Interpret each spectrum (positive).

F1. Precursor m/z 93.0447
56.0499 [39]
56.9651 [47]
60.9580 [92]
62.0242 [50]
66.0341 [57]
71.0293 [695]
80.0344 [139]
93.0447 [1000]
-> Ion formula probably C5H5N2+. This ion alone may not settle the call. It comes off at 0.3 min.

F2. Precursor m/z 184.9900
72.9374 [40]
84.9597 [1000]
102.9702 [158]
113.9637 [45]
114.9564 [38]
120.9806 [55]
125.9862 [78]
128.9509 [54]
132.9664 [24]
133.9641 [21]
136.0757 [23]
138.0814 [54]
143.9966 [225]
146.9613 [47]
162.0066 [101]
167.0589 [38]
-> Reads as inorganic or metal-containing ion. It comes off at 0.4 min.

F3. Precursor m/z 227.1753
56.0092 [28]
68.0370 [30]
84.9599 [55]
93.9999 [28]
96.0808 [254] C6H10N+
114.0911 [149] C6H12NO+
163.0015 [30]
163.9402 [48]
182.0564 [35]
187.7951 [30]
203.9380 [54]
208.9427 [34]
209.1649 [159] C12H21N2O+ (H2O lost)
227.1752 [1000] precursor
-> Ion formula C12H23N2O2+; adduct and structure open. A better scan would help confirm this. It comes off at 1.6 min.

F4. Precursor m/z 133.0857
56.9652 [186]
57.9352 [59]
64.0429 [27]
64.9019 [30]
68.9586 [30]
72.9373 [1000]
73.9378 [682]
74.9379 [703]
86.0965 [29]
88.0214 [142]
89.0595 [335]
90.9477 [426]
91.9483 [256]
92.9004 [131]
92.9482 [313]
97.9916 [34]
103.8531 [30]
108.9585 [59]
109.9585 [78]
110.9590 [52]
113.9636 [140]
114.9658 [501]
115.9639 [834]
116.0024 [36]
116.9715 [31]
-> C6H13O3+; most likely C6H12O3 as [M+H]+. No structure assigned. Much of the strong signal is not assigned to this ion. It comes off at 1.7 min.

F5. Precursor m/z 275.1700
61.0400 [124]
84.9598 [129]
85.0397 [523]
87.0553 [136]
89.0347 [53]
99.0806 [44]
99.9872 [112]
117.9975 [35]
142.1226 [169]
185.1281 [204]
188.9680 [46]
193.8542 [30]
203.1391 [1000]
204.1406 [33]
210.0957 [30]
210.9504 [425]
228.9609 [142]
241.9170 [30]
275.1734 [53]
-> Unassigned. It comes off at 3.5 min.

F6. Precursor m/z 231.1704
57.0702 [53] C4H9+
60.0448 [386] C2H6NO+
69.0702 [67] C5H9+
74.0605 [82] C3H8NO+
85.0397 [548] C3H5N2O+
85.1013 [125] C6H13+
87.0553 [382] C3H7N2O+
93.0702 [71] C7H9+
95.0855 [96] C7H11+
113.0963 [124] C7H13O+
120.1148 [64]
128.1434 [334] C8H18N+
149.0711 [60]
156.1379 [609] C9H18NO+ (C2H5NO2 lost)
171.1381 [140] C10H19O2+ (CH4N2O lost)
208.9556 [134]
231.1705 [1000] precursor
-> C11H23N2O3+; most likely C11H22N2O3 as [M+H]+. No structure assigned. It comes off at 4.6 min.

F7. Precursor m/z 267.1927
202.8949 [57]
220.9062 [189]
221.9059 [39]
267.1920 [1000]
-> Ion formula probably C14H28NaO3+. This ion alone may not settle the call. It comes off at 5.2 min.

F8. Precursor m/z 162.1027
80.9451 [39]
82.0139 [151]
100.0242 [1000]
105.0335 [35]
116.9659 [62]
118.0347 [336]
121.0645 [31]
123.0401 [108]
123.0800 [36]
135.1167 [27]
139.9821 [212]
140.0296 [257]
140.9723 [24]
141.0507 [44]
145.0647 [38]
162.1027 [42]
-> Ion formula probably C9H12N3+. The call may need more than this one scan. Much of the strong signal is not assigned to this ion. It comes off at 5.4 min.

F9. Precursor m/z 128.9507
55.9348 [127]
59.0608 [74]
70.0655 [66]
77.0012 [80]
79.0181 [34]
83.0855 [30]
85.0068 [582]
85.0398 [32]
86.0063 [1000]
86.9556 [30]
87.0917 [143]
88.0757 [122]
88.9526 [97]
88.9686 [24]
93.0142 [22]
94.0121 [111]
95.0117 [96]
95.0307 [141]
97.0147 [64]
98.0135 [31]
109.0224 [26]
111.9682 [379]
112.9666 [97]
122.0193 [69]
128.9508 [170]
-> Unknown. It comes off at 6.9 min.

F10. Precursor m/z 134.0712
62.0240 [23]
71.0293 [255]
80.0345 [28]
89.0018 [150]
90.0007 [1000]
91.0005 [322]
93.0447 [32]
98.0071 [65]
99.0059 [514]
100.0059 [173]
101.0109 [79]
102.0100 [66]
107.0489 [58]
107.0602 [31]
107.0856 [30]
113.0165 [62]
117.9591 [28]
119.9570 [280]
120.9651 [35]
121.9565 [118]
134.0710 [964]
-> Ion formula probably C7H8N3+. This ion alone may not settle the call. Much of the strong signal is not assigned to this ion. It comes off at 7.6 min.

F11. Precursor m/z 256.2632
57.0703 [57] C4H9+
60.0446 [8] C2H6NO+
60.9772 [6]
69.0704 [8] C5H9+
71.0856 [33] C5H11+
74.0601 [36] C3H8NO+
85.1012 [7] C6H13+
88.0756 [115] C4H10NO+
93.1014 [7]
102.0912 [78] C5H12NO+
115.9639 [12]
116.1069 [28] C6H14NO+
130.1223 [12] C7H16NO+
140.0682 [16]
233.8994 [32]
256.2630 [1000] precursor
-> Likely Palmitamide, CCCCCCCCCCCCCCCC(N)=O or a close isomer (C16H33NO, [M+H]+). Class: Fatty Acyls. It comes off at 8.3 min.
Chance of each structure for C16H33NO [M+H]+: Palmitamide, CCCCCCCCCCCCCCCC(N)=O 0.85; something else 0.15

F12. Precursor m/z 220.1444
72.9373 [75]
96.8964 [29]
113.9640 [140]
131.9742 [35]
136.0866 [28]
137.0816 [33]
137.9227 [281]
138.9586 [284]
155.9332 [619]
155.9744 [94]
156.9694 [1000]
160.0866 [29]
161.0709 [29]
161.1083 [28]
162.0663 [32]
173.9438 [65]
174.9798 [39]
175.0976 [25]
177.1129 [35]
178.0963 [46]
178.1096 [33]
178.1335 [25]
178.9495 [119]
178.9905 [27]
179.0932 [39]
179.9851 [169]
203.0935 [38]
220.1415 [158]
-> Ion formula probably C12H18N3O+. The call may need more than this one scan. Much of the strong signal is not assigned to this ion. It comes off at 9.0 min.

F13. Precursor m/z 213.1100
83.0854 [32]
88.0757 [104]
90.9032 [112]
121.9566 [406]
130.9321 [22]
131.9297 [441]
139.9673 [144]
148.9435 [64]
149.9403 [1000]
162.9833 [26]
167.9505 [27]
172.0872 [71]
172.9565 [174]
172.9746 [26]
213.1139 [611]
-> Reads as inorganic or metal-containing ion. It comes off at 9.2 min.

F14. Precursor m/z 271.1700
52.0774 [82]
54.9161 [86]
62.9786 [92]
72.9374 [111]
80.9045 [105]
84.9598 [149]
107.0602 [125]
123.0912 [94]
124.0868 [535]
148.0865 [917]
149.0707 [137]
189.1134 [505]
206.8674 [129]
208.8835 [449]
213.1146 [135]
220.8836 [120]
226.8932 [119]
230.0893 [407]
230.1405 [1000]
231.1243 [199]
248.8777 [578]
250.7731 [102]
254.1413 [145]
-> Unknown. It comes off at 11.8 min.

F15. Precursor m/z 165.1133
59.0607 [78] C2H7N2+
66.0340 [32]
83.0604 [350] C4H7N2+ (C4H6N2 lost)
83.9297 [63]
100.0242 [128]
101.0249 [120]
102.0218 [109]
102.9560 [23]
107.0602 [386] C6H7N2+ (C2H6N2 lost)
115.9639 [505]
116.9717 [152]
118.0347 [48]
119.0357 [42]
119.9508 [32]
120.0322 [41]
123.0914 [55] C7H11N2+ (CH2N2 lost)
124.0867 [944] C6H10N3+ (C2H3N lost)
124.9560 [23]
125.0708 [101]
125.0818 [233] C5H9N4+ (C3H4 lost)
133.9744 [155]
142.9667 [1000]
147.0915 [26]
148.0866 [595] C8H10N3+ (NH3 lost)
149.0706 [91]
149.0819 [49] C7H9N4+ (CH4 lost)
156.9911 [29]
165.1132 [587] precursor
-> Ion formula probably C8H13N4+. It comes off at 11.9 min.

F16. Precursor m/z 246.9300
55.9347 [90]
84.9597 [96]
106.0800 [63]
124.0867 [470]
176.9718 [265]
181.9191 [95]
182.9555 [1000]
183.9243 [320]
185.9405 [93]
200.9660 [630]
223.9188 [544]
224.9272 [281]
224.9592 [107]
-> Reads as inorganic or metal-containing ion. It comes off at 12.2 min.

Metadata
Source given for the study: food fermentation metagenome
Mass spectrometer: Q Exactive
Preparation in this study: Cultures extracted with solvent; analysed by C18 reversed-phase UHPLC on a Thermo Q Exactive in positive mode.
Method: C18 RP-UHPLC positive, Q Exactive
Data set: cheese cultures - Jan 2018
